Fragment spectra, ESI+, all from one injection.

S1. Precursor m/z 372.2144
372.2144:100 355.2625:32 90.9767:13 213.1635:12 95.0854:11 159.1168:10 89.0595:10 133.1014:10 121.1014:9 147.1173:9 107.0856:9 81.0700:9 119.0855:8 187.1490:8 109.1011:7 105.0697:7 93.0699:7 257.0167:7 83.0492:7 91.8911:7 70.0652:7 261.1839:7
Ion formula probably C20H31NNaO4+. Another ion of the same compound would help confirm this. Retention 3.9 min.
Peak assignments: 372.2144 C20H31NNaO4+ precursor; 213.1635 C16H21+; 187.1490 C14H19+; 159.1168 C12H15+; 147.1173 C11H15+; 133.1014 C10H13+; 121.1014 C9H13+; 119.0855 C9H11+; 109.1011 C8H13+; 107.0856 C8H11+; 105.0697 C8H9+; 95.0854 C7H11+; 93.0699 C7H9+; 83.0492 C5H7O+; 81.0700 C6H9+; 70.0652 C4H8N+

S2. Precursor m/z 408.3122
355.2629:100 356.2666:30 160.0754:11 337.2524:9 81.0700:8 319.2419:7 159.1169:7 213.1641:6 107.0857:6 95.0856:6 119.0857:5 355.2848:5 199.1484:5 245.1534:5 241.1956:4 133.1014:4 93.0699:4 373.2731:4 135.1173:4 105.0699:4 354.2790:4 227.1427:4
Tentatively 7alpha-hydroxy-3-oxo-5beta-cholan-24-oate, CC(CCC(=O)O)C1CCC2C3C(O)CC4CC(=O)CCC4(C)C3CCC12C or a related isomer (C24H38O4, [M+NH4]+). Class: Steroids and steroid derivatives. Retention 3.9 min.
Peak assignments: 373.2731 C24H37O3+; 355.2848 C21H39O4+; 355.2629 C24H35O2+; 337.2524 C24H33O+; 319.2419 C24H31+; 213.1641 C16H21+; 199.1484 C15H19+; 160.0754 C10H10NO+; 159.1169 C12H15+; 135.1173 C10H15+; 133.1014 C10H13+; 119.0857 C9H11+; 107.0857 C8H11+; 105.0699 C8H9+; 95.0856 C7H11+; 93.0699 C7H9+; 81.0700 C6H9+
Candidates for C24H38O4 [M+NH4]+, with the chance of each: Apocholic acid, CC(CCC(=O)O)C1CCC2=C3CCC4CC(O)CCC4(C)C3CC(O)C21C, p=0.30; 7alpha-hydroxy-3-oxo-5beta-cholan-24-oate, CC(CCC(=O)O)C1CCC2C3C(O)CC4CC(=O)CCC4(C)C3CCC12C, p=0.12; other, p=0.58

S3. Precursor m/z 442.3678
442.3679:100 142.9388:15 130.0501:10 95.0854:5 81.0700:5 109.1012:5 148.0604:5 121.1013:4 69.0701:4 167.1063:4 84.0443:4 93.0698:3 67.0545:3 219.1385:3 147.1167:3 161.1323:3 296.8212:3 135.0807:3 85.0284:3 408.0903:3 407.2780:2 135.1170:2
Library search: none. No formula scored well. Low-mass fragments fit 161.1323 C12H17+, 148.0604 C5H10NO4+, 147.1167 C11H15+, 135.1170 C10H15+, 135.0807 C9H11O+, 130.0501 C5H8NO3+, 121.1013 C9H13+, 109.1012 C8H13+, 95.0854 C7H11+, 93.0698 C7H9+, 85.0284 C4H5O2+, 84.0443 C4H6NO+, 81.0700 C6H9+, 69.0701 C5H9+, 67.0545 C5H7+. Often a marker: 84.0443 (glutamate or glutamine fragment); isomers are possible. Retention 4.0 min.

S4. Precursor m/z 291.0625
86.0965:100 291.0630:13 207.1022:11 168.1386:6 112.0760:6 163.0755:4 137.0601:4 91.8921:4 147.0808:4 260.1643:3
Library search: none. No formula scored well. Low-mass fragments fit 86.0965 C5H12N+. Often a marker: 86.0965 (leucine or isoleucine immonium); isomers are possible. Retention 4.1 min.

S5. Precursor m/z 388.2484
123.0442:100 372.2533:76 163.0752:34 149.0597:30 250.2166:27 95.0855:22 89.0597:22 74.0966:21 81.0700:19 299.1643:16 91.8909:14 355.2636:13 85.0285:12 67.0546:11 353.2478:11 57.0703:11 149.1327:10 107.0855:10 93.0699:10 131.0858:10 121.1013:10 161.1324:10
Ion formula probably C23H34NO4+. Retention 4.3 min.
Peak assignments: 299.1643 C19H23O3+; 250.2166 C16H28NO+; 163.0752 C10H11O2+; 161.1324 C12H17+; 149.1327 C11H17+; 149.0597 C9H9O2+; 131.0858 C10H11+; 123.0442 C7H7O2+; 121.1013 C9H13+; 107.0855 C8H11+; 95.0855 C7H11+; 93.0699 C7H9+; 85.0285 C4H5O2+; 81.0700 C6H9+; 74.0966 C4H12N+; 67.0546 C5H7+; 57.0703 C4H9+

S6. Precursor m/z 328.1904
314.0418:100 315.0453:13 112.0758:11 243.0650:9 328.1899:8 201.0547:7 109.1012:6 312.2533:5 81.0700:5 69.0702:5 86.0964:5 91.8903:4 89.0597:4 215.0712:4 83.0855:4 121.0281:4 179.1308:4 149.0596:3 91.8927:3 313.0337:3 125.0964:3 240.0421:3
Ion formula probably C20H26NO3+. Another ion of the same compound would help confirm this. Some main peaks are unassigned, so the spectrum may be mixed. Retention 4.4 min.

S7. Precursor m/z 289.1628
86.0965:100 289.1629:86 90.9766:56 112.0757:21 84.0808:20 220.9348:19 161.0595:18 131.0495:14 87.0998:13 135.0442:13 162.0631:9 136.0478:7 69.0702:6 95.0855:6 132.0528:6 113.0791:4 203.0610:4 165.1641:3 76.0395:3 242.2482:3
Tentatively Piperanine, O=C(C=CCCc1ccc2c(c1)OCO2)N1CCCCC1 or a related isomer (C17H21NO3, [M+H]+). Class: Benzodioxoles. What was isolated is the M+1 isotope of that ion. Retention 4.6 min.

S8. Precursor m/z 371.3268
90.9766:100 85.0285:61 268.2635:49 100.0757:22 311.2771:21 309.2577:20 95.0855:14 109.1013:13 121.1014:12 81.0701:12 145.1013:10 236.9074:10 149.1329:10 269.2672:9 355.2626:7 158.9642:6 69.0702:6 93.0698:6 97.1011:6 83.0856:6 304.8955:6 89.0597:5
The ion is C21H43N2O3+. This scan alone may not settle the call. Retention 4.7 min.
Peak assignments: 268.2635 C17H34NO+; 149.1329 C11H17+; 145.1013 C11H13+; 121.1014 C9H13+; 109.1013 C8H13+; 100.0757 C5H10NO+; 97.1011 C7H13+; 95.0855 C7H11+; 93.0698 C7H9+; 85.0285 C4H5O2+; 83.0856 C6H11+; 81.0701 C6H9+; 69.0702 C5H9+

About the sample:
Organism: Homo sapiens
Instrument: Q Exactive
Preparation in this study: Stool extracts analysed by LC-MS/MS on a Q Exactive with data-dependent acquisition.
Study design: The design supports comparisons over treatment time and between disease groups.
Material: feces
Time: week 14
Clinical group: ulcerative colitis
Data set: Untargeted Metabolomics Samples UCSD
